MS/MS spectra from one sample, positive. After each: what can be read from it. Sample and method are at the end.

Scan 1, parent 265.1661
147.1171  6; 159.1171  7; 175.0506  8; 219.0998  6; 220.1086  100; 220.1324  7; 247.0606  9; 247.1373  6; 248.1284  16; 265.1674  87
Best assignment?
Neutral losses: C2H7N to 220.1086. Low-mass fragments fit 159.1171 C12H15+, 147.1171 C11H15+. Ranked ion formulas (unconfirmed): C13H21N4O2+ (67% of fragment height). Observed at 264 s.

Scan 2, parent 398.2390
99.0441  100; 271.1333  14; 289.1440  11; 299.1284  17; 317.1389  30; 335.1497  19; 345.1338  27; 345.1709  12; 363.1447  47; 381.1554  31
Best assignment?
Likely formula C17H32O9 ([M+NH4]+, ion C17H36NO9+). Some main peaks are unassigned, so the spectrum may be mixed. Observed at 302 s.

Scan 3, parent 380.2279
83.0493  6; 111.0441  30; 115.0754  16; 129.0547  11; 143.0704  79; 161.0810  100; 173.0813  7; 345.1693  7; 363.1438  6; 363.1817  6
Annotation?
Likely formula C17H30O8 ([M+NH4]+, ion C17H34NO8+). Estimated probability 0.87. Observed at 374 s.
Assigned peaks: 83.0493 C5H7O+; 111.0441 C6H7O2+; 115.0754 C6H11O2+; 143.0704 C7H11O3+; 161.0810 C7H13O4+; 173.0813 C8H13O4+

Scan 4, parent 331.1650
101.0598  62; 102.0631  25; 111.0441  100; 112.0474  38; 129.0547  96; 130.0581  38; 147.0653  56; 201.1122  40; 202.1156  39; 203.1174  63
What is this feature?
Low-mass fragments fit 147.0653 C6H11O4+, 111.0441 C6H7O2+, 101.0598 C5H9O2+. Ranked ion formulas (unconfirmed): C18H23N2O4+ (59% of fragment height). Observed at 400 s.

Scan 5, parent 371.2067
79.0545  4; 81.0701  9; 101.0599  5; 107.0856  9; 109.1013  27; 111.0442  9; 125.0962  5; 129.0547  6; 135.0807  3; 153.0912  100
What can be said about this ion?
Likely formula C19H30O7 ([M+H]+, ion C19H31O7+). Estimated probability 0.85. Observed at 408 s.
Assigned peaks: 79.0545 C6H7+; 81.0701 C6H9+; 101.0599 C5H9O2+; 107.0856 C8H11+; 109.1013 C8H13+; 111.0442 C6H7O2+; 125.0962 C8H13O+; 153.0912 C9H13O2+

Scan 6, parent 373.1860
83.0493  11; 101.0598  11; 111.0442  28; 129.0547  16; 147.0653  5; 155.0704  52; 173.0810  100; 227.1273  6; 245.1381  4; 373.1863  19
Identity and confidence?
Likely formula C18H28O8 ([M+H]+, ion C18H29O8+). Estimated probability 0.86. Observed at 409 s.
Assigned peaks: 83.0493 C5H7O+; 101.0598 C5H9O2+; 111.0442 C6H7O2+; 147.0653 C6H11O4+; 155.0704 C8H11O3+; 173.0810 C8H13O4+; 227.1273 C12H19O4+; 245.1381 C12H21O5+; 373.1863 precursor
Ranked candidates for C18H28O8 [M+H]+: O=C1CCCCC(=O)OCCOC(=O)CCCCC(=O)OCCCCO1 (in silico): 0.12; O=C1CCCCC(=O)OCCCCOC(=O)CCC(=O)OCCCCO1 (in silico): 0.03; other: 0.85

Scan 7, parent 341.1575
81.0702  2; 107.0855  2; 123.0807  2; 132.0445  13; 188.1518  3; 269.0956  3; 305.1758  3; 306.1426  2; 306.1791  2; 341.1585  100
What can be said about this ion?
Likely formula C15H26O7 ([M+Na]+, ion C15H26NaO7+). Another ion of the same compound would help confirm this. Estimated probability 0.85. Observed at 428 s.
Assigned peaks: 81.0702 C6H9+; 107.0855 C8H11+; 123.0807 C8H11O+; 341.1585 precursor

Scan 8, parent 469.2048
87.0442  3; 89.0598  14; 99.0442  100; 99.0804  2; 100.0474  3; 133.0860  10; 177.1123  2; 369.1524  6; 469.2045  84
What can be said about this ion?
Ion formula probably C21H34NaO10+. Another ion of the same compound would help confirm this. Estimated probability 0.79. Observed at 527 s.
Assigned peaks: 89.0598 C4H9O2+; 99.0442 C5H7O2+; 133.0860 C6H13O3+; 369.1524 C16H26NaO8+; 469.2045 precursor

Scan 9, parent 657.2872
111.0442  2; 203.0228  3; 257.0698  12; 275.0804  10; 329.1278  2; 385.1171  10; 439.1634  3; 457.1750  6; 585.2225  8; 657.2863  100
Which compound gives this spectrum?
Low-mass fragments fit 111.0442 C6H7O2+. Observed at 561 s.

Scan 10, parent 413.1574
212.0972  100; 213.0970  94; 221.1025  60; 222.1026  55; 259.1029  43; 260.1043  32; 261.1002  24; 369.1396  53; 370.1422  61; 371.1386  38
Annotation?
Likely formula C18H30O8 ([M+K]+, ion C18H30KO8+). Another ion of the same compound would help confirm this. Estimated probability 0.89. Observed at 574 s.
Assigned peaks: 212.0972 C13H17K+•; 213.0970 C7H17O7+; 221.1025 C9H17O6+; 260.1043 C15H16O4+•

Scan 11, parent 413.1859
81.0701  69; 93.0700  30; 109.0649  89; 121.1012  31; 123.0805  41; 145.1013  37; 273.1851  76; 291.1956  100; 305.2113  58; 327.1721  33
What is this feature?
Low-mass fragments fit 145.1013 C11H13+, 123.0805 C8H11O+, 121.1012 C9H13+, 109.0649 C7H9O+, 93.0700 C7H9+, 81.0701 C6H9+. Observed at 600 s.

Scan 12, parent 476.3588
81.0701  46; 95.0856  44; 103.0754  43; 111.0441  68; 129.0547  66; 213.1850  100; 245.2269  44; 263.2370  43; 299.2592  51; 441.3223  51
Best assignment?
Likely formula C25H46O7 ([M+NH4]+, ion C25H50NO7+). This scan alone may not settle the call. Estimated probability 0.89. Observed at 642 s.
Assigned peaks: 81.0701 C6H9+; 95.0856 C7H11+; 103.0754 C5H11O2+; 111.0441 C6H7O2+; 213.1850 C13H25O2+; 245.2269 C18H29+; 299.2592 C18H35O3+; 441.3223 C25H45O6+ (loss of H2O + NH3)

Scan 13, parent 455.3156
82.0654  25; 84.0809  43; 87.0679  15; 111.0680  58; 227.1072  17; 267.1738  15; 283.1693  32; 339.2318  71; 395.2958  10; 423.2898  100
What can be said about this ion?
Neutral losses: CH4O to 423.2898, C2H4O2 to 395.2958. Low-mass fragments fit 84.0809 C5H10N+, 82.0654 C5H8N+. Possible markers: 84.0809 (lysine or pipecolate immonium). Observed at 714 s.

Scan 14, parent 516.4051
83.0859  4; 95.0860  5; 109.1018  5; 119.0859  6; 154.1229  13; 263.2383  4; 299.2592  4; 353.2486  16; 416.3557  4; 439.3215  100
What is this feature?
Ion formula probably C32H54NO4+. Estimated probability 0.69. Observed at 717 s.
Assigned peaks: 95.0860 C7H11+; 109.1018 C8H13+; 119.0859 C9H11+; 154.1229 C9H16NO+; 299.2592 C18H35O3+; 439.3215 C29H43O3+ (loss of C3H11NO)

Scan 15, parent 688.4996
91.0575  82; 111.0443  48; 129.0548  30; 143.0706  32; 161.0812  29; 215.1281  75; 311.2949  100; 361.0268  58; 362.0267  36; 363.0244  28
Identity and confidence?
Low-mass fragments fit 161.0812 C7H13O4+, 143.0706 C7H11O3+, 111.0443 C6H7O2+. Observed at 753 s.

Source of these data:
Source given for the study: environmental samples
Acquired on: Q Exactive
Study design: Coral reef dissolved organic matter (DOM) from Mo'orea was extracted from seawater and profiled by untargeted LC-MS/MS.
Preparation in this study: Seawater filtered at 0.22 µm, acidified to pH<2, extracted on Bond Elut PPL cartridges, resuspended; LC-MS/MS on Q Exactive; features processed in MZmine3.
Method: Q Exactive LC-MS/MS, PPL extract
Setting: coral reef, Mo'orea
Material: seawater DOM (PPL extract)
Title: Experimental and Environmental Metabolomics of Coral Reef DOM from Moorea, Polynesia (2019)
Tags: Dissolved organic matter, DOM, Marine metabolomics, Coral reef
